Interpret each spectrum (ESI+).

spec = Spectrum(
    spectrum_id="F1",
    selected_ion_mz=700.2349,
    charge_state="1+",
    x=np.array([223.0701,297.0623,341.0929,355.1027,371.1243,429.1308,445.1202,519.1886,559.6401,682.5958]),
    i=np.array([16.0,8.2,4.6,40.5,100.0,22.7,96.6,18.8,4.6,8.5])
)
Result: Tentative formulas, best first: C33H38N3O14+, score 0.11. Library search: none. Observed at 3220 s.

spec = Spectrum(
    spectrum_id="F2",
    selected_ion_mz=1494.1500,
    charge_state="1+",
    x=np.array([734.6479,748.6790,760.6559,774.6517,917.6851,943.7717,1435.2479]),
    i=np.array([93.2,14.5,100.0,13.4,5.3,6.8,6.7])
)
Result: Tentative composition C80H164N2NaO16P2+. Another ion of the same compound would help confirm this. Some main peaks are unassigned, so the spectrum may be mixed. Observed at 3386 s.

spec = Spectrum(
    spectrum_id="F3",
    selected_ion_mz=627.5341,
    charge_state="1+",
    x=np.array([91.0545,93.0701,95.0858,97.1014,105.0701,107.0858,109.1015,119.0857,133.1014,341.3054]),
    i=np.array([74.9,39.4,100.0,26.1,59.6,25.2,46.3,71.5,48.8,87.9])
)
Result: Tentative composition C41H71O4+. Observed at 3353 s.
Peaks: 341.3054: C21H41O3+; 133.1014: C10H13+; 119.0857: C9H11+; 109.1015: C8H13+; 107.0858: C8H11+; 105.0701: C8H9+; 97.1014: C7H13+; 95.0858: C7H11+; 93.0701: C7H9+; 91.0545: C7H7+

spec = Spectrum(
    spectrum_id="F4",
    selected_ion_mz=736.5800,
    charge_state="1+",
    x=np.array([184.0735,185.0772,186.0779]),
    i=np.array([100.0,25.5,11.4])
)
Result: A weak lead: PC O-32:0;O, C40H82NO8P, [M+H]+. Observed at 3295 s.
Peaks: 184.0735: C5H15NO4P+

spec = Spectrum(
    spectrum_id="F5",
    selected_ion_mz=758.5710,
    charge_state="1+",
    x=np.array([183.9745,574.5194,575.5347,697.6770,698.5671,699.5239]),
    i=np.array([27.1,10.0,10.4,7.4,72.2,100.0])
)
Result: Likely formula C42H80NO8P ([M+H]+, ion C42H81NO8P+). Observed at 3275 s.
Peaks: 699.5239: C39H74NO7P+•; 574.5194: C37H68NO3+

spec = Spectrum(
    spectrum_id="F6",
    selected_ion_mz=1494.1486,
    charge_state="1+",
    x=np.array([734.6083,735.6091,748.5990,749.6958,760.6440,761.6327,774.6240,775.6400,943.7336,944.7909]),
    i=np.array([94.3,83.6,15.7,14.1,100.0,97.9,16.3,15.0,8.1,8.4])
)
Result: Tentative composition C80H164N2NaO16P2+. Another ion of the same compound would help confirm this. Some main peaks are unassigned, so the spectrum may be mixed. Observed at 3342 s.

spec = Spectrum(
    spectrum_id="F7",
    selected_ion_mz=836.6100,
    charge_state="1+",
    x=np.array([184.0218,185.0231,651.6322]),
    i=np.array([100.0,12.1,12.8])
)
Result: Tentative composition C44H86NO13+. This scan alone may not settle the call. Observed at 3350 s.
Peaks: 651.6322: C42H83O4+

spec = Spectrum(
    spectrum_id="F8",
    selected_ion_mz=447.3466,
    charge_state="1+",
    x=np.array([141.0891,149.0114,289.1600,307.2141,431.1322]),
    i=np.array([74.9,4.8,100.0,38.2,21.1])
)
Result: Tentative composition C28H47O4+. This scan alone may not settle the call. Some main peaks are unassigned, so the spectrum may be mixed. Observed at 3431 s.

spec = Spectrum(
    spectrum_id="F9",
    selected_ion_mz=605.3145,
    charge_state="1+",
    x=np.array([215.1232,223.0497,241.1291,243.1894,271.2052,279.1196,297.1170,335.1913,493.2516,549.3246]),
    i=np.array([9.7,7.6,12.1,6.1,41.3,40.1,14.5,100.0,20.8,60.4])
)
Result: Likely Bis (2,4-di-tert-butylphenyl) pentaerythritol diphosphite, CC(C)(C)c1ccc(OP2OCC3(CO2)COP(Oc2ccc(C(C)(C)C)cc2C(C)(C)C)OC3)c(C(C)(C)C)c1 (C33H50O6P2, [M+H]+). Class: Benzene and substituted derivatives. This scan alone may not settle the call. Observed at 3366 s.
Possible structures for C33H50O6P2 [M+H]+ (probability): Bis (2,4-di-tert-butylphenyl) pentaerythritol diphosphite, CC(C)(C)c1ccc(OP2OCC3(CO2)COP(Oc2ccc(C(C)(C)C)cc2C(C)(C)C)OC3)c(C(C)(C)C)c1, p=0.73; something else, p=0.27
Peaks: 549.3246: C31H51O4P2+ (loss of C2O2); 271.2052: C19H27O+; 223.0497: C4H17O6P2+

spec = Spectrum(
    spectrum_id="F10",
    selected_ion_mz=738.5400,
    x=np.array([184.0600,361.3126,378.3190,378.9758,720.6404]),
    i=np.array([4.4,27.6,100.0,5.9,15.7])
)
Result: Tentative composition C42H77NO7P+. This scan alone may not settle the call. Observed at 3364 s.

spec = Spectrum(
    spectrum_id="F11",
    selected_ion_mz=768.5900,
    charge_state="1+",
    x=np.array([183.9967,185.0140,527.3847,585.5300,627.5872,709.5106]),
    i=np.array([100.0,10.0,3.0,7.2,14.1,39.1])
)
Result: Tentative composition C44H83NO7P+. Some main peaks are unassigned, so the spectrum may be mixed. Observed at 3235 s.

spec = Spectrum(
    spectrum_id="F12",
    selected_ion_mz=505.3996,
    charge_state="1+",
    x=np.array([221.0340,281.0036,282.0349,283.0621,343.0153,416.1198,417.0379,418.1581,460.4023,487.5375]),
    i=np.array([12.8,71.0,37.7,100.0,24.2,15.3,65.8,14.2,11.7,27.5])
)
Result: Reads as siloxane background ion. This scan alone may not settle the call. Observed at 3233 s.

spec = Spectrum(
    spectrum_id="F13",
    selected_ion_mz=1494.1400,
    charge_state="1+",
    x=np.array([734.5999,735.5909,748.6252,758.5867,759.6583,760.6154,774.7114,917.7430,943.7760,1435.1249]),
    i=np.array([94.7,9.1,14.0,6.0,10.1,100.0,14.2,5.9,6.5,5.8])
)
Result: Tentative composition C80H164N2NaO16P2+. Another ion of the same compound would help confirm this. Some main peaks are unassigned, so the spectrum may be mixed. Observed at 3282 s.

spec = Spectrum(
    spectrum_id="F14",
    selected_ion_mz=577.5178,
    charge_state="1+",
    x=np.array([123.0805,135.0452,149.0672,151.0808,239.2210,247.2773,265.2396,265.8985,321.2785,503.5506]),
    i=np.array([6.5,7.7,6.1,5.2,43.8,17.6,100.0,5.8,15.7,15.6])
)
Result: The ion is C37H69O4+. This scan alone may not settle the call. Observed at 3319 s.

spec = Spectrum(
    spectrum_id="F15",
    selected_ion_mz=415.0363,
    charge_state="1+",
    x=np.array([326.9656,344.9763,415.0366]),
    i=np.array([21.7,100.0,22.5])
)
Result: Reads as inorganic or metal-containing ion. This scan alone may not settle the call. Observed at 3239 s.

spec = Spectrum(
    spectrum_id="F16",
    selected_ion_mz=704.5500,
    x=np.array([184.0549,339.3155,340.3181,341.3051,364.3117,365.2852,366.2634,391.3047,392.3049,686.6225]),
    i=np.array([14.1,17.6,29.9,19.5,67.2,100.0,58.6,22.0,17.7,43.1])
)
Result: Tentative composition C39H77NO7P+. The selected precursor is its M+2 isotope peak. Observed at 3422 s.

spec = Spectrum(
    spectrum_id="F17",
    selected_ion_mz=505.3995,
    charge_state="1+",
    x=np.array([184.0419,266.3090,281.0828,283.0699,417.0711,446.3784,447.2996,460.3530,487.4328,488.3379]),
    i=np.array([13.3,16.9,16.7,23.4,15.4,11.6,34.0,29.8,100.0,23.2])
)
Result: The ion is C30H53N2O4+. This scan alone may not settle the call. Some main peaks are unassigned, so the spectrum may be mixed. Observed at 3393 s.

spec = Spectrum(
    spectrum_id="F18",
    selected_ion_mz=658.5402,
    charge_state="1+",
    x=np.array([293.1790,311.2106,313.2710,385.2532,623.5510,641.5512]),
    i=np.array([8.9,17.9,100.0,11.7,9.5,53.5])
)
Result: The ion is C41H72NO5+. This scan alone may not settle the call. Observed at 3426 s.

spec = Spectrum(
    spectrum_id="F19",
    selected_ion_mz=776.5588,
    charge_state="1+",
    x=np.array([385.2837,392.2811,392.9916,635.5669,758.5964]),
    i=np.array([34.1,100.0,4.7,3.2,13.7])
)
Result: Tentative composition C45H79NO7P+. Observed at 3415 s.
Peaks: 392.2811: C23H38NO4+

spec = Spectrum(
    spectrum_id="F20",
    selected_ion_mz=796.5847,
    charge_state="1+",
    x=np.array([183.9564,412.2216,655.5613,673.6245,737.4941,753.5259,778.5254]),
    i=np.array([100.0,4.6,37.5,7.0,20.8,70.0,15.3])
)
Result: Tentative composition C45H83NO8P+. Observed at 3222 s.

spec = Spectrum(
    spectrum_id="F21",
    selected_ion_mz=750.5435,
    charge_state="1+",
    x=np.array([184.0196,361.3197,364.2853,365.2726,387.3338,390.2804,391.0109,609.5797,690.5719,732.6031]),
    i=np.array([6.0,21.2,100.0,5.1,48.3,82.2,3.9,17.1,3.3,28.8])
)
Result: Tentative composition C43H77NO7P+. Observed at 3272 s.
Peaks: 390.2804: C27H36NO+; 364.2853: C22H38NO3+

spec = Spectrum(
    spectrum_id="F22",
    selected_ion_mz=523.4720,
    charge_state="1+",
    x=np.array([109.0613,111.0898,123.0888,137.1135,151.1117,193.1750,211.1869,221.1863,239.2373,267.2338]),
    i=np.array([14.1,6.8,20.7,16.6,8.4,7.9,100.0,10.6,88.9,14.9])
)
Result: The ion is C33H63O4+. This scan alone may not settle the call. Observed at 3421 s.

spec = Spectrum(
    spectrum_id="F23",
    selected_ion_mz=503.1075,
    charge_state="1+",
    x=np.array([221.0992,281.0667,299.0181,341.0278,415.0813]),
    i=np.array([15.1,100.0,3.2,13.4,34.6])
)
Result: Reads as siloxane background ion. This scan alone may not settle the call. Observed at 3236 s.

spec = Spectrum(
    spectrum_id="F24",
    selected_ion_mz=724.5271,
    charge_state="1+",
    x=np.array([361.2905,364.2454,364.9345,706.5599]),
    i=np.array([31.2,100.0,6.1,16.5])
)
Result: Tentative composition C41H75NO7P+. Observed at 3250 s.

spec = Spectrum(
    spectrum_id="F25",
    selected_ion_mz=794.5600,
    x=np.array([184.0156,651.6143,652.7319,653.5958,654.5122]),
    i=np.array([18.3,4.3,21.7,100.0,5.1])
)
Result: Tentative composition C45H79NO8P+. The selected precursor is its M+2 isotope peak. Observed at 3339 s.

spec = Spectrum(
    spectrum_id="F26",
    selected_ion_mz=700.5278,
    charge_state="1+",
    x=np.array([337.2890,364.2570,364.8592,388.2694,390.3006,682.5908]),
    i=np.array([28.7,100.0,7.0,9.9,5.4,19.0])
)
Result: The ion is C39H75NO7P+. This scan alone may not settle the call. Some main peaks are unassigned, so the spectrum may be mixed. Observed at 3282 s.

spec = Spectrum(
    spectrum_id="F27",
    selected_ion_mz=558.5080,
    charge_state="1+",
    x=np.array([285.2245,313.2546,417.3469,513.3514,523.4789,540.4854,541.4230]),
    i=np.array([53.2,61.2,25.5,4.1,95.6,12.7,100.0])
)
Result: Tentative composition C33H68NO5+. This scan alone may not settle the call. Some main peaks are unassigned, so the spectrum may be mixed. Observed at 3419 s.

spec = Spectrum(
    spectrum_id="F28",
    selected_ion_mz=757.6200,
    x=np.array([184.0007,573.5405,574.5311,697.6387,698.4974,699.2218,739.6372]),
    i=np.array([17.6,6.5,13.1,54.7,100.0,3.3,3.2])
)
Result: Tentative composition C43H86N2O6P+. This scan alone may not settle the call. Some main peaks are unassigned, so the spectrum may be mixed. Observed at 3303 s.

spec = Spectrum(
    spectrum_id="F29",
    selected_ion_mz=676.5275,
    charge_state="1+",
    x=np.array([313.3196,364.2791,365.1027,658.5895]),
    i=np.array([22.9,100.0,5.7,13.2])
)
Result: The ion is C37H75NO7P+. This scan alone may not settle the call. Observed at 3403 s.

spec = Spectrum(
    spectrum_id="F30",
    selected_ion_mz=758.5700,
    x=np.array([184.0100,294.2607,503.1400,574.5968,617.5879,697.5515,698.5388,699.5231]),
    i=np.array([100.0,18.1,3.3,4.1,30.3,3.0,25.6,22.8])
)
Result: Tentative composition C42H81NO8P+. This scan alone may not settle the call. Observed at 3427 s.

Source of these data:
Organism: Mus musculus
Mass spectrometer: LTQ Orbitrap Velos
Study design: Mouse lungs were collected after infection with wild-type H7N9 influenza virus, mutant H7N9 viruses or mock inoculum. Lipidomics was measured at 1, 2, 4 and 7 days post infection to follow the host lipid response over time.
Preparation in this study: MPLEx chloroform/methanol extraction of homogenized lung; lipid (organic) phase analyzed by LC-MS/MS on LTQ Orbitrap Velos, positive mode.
Material: lung
Time: 4 days
Method: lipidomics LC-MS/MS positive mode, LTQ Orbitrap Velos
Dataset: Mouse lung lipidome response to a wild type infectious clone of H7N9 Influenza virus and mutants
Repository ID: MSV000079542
